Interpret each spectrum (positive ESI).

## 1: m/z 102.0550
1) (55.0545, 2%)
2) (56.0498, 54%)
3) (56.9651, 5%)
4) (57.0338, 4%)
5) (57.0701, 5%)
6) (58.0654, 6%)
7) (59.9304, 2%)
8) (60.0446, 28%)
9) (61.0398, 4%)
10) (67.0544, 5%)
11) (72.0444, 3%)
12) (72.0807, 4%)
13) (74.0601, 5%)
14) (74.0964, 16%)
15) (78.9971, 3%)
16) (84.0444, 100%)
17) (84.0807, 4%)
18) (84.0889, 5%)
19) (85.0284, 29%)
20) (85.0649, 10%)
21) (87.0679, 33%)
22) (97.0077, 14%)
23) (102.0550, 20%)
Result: Ion formula C4H8NO2+; adduct and structure open. Estimated probability 1.00. Retention 2.8 min.
Possible structures (probability): .gamma.-Amino-.beta.-hydroxybutyric acid, NCC(O)CC(=O)O as [M+H-H2O]+ (23%); 4-aminooxolan-2-one, NC1COC(=O)C1 as [M+H]+ (15%); beta-Homoserine, NC(CO)CC(=O)O as [M+H-H2O]+ (6%); none of these (56%)
Peak formulas, by exact mass: 56.0498 = C3H6N+ loss of CH2O2; 57.0338 = C3H5O+ loss of CH3NO; 58.0654 = C3H8N+ loss of CO2; 60.0446 = C2H6NO+ loss of C2H2O; 74.0601 = C3H8NO+ loss of CO; 84.0444 = C4H6NO+ loss of H2O; 85.0284 = C4H5O2+ loss of NH3; 102.0550 = precursor

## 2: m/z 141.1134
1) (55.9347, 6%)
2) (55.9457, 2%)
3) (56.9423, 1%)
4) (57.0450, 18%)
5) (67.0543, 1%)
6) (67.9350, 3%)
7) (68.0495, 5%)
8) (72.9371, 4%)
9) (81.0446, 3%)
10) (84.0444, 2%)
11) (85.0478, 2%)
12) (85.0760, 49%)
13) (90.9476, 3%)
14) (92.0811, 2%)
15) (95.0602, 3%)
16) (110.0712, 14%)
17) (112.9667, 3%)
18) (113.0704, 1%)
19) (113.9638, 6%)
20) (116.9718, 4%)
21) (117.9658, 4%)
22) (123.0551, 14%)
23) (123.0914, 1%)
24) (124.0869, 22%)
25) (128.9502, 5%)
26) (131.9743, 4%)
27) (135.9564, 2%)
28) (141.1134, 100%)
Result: Ion C6H13N4+, likely [M+H]+ of C6H12N4; structure open. Estimated probability 0.89. Retention 2.8 min.
Peak formulas, by exact mass: 57.0450 = C2H5N2+ loss of C4H8N2; 68.0495 = C4H6N+ loss of C2H7N3; 81.0446 = C4H5N2+ loss of C2H8N2; 85.0760 = C4H9N2+ loss of C2H4N2; 95.0602 = C5H7N2+ loss of CH6N2; 110.0712 = C5H8N3+ loss of CH5N; 124.0869 = C6H10N3+ loss of NH3; 141.1134 = precursor

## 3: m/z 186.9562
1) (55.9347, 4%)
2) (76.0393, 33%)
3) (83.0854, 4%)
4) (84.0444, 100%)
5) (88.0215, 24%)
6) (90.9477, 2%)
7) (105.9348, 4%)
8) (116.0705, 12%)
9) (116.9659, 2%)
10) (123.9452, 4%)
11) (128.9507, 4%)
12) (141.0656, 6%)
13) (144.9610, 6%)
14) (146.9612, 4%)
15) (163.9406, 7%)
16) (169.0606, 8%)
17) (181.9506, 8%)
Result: Likely inorganic or metal-containing ion. A better scan would help confirm this. Estimated probability 0.78. Retention 2.8 min.

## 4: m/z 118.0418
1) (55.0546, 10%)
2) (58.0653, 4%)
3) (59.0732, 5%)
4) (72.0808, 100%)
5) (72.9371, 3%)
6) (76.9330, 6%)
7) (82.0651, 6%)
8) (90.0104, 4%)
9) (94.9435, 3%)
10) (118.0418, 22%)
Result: Low-mass fragments fit 82.0651 C5H8N+, 55.0546 C4H7+. Retention 2.8 min.

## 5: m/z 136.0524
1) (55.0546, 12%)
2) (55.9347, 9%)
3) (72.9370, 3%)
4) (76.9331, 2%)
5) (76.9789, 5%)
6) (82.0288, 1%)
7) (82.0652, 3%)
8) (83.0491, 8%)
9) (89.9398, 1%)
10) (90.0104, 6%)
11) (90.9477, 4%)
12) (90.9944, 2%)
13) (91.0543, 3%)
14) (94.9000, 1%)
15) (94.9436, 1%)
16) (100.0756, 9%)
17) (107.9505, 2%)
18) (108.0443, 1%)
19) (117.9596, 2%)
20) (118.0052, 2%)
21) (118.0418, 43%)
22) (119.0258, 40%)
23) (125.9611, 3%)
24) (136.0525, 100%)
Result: Ion formula probably C5H11ClNO+. Estimated probability 0.66. Retention 2.8 min.
Possible structures for C5H10ClNO [M+H]+ (probability): 5-aminopentanoyl chloride, NCCCCC(=O)Cl (15%); 5-amino-1-chloropentan-2-one, NCCCC(=O)CCl (8%); 2-aminopentanoyl chloride, CCCC(N)C(=O)Cl (4%); none of these (73%)
Peak formulas, by exact mass: 55.0546 = C4H7+ loss of CH4ClNO; 76.9789 = C2H2ClO+ loss of C3H9N; 82.0652 = C5H8N+ loss of H3ClO; 90.0104 = C3H5ClN+ loss of C2H6O; 90.9944 = C3H4ClO+ loss of C2H7N; 100.0756 = C5H10NO+ loss of HCl; 118.0418 = C5H9ClN+ loss of H2O; 119.0258 = C5H8ClO+ loss of NH3; 136.0525 = precursor

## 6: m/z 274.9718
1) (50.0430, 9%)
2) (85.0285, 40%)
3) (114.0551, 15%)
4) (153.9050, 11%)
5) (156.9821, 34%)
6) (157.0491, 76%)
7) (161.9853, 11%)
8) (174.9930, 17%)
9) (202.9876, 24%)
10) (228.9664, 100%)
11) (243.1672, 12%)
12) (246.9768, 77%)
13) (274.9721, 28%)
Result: Losses from the precursor: CO to 246.9768, CH2O2 to 228.9664. Retention 2.8 min.

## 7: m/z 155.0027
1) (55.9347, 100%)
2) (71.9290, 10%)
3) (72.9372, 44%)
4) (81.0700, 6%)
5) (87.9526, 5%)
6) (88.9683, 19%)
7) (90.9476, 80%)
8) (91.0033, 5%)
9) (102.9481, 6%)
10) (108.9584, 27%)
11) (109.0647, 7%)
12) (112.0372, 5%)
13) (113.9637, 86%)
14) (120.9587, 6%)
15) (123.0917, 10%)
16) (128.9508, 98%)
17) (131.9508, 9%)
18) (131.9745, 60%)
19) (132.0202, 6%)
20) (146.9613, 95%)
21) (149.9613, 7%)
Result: Likely inorganic or metal-containing ion. Estimated probability 0.80. Retention 2.7 min.

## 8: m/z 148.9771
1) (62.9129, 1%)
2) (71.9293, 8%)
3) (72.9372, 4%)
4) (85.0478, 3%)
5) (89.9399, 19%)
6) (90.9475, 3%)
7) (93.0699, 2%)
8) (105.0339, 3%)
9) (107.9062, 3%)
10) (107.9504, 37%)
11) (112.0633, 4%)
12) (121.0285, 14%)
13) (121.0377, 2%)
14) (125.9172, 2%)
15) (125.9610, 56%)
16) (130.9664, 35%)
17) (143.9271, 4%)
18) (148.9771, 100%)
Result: Likely inorganic or metal-containing ion. Estimated probability 0.80. Retention 2.8 min.

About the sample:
Sample origin: Homo sapiens
Method: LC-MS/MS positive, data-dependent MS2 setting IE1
Material: serum (reference material SRM 909c)
Data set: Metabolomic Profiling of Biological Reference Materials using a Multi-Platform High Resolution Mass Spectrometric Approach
